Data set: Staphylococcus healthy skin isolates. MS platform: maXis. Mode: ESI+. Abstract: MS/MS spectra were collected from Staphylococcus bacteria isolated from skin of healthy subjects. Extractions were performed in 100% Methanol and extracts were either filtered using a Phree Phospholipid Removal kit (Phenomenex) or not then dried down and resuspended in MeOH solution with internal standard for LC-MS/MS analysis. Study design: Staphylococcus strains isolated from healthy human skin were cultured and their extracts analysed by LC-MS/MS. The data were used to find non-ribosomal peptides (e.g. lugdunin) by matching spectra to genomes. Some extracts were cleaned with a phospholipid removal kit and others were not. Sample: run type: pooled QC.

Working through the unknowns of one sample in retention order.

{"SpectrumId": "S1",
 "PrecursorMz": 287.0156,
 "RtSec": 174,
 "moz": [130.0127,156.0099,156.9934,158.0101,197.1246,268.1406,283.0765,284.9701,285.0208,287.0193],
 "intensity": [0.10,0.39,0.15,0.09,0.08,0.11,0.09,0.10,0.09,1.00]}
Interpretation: Tentative formulas, best first: C10H11N2O4S2+, score 0.12.

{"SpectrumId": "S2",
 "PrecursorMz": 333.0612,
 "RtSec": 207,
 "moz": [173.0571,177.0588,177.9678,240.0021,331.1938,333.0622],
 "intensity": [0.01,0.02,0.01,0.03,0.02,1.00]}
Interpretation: Tentatively Sulfadimethoxine, COc1cc(NS(=O)(=O)c2ccc(N)cc2)nc(OC)n1 (C12H14N4O4S, [M+Na]+). This ion alone may not settle the call. Confidence 0.69.
Fragment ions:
177.9678: C4HN3NaO2S+
333.0622: precursor

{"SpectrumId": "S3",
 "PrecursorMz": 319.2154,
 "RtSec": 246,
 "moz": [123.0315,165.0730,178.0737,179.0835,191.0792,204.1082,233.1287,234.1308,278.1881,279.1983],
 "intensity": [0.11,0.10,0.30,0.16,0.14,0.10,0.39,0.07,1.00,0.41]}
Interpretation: Ion formula probably C22H27N2+. This ion alone may not settle the call. Confidence 0.87.
Fragment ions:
179.0835: C14H11+
278.1881: C20H24N+ (C2H3N lost)

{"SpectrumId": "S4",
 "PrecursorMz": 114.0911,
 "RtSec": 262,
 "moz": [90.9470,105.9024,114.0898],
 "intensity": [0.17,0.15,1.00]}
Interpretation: Ion formula probably C6H12NO+. Possibly formed in the source.

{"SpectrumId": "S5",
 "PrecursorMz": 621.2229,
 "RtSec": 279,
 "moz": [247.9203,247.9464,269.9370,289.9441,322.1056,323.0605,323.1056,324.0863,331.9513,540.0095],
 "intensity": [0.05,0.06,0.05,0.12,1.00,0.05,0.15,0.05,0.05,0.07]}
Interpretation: Ion formula probably C34H34N2NaO8+. A better scan would help confirm this. Confidence 0.79.

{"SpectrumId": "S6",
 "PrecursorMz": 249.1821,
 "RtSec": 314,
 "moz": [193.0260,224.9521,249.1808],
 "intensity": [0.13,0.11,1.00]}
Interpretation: Ion formula probably C14H26NaO2+. This ion alone may not settle the call.

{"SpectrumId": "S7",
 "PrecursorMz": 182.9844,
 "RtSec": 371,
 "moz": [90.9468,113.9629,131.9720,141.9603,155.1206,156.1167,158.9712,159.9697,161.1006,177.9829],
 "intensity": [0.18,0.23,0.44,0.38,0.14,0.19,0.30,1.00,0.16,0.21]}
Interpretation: Likely inorganic or metal-containing ion. A better scan would help confirm this. Confidence 0.77.

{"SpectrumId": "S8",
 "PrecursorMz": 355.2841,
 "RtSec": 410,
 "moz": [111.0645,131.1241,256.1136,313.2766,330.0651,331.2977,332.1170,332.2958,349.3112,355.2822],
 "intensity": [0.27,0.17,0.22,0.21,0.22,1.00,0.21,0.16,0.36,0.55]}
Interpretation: Losses from the precursor: C2H2O to 313.2766.

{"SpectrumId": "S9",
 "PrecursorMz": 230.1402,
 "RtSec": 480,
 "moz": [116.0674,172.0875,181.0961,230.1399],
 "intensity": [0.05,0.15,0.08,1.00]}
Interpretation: Ion formula probably C12H16N5+. This ion alone may not settle the call. Confidence 0.75.
Fragment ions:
172.0875: C10H10N3+ (C2H6N2 lost)
230.1399: precursor

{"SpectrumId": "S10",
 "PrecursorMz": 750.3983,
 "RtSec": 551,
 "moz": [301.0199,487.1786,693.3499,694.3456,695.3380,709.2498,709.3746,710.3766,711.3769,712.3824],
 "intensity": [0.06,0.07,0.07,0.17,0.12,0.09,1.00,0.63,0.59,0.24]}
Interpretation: Tentative formulas, best first: C46H56NO8+, score 0.10.

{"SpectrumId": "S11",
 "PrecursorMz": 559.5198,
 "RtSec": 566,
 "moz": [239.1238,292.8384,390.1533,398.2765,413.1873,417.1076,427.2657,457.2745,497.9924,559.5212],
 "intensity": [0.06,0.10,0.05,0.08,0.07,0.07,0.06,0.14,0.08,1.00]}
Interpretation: Ion formula C34H68N2NaO2+; adduct and structure open. This ion alone may not settle the call.

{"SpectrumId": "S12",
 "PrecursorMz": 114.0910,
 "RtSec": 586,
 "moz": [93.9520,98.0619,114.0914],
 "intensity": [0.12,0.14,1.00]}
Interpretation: Ion formula probably C6H12NO+. This ion alone may not settle the call.
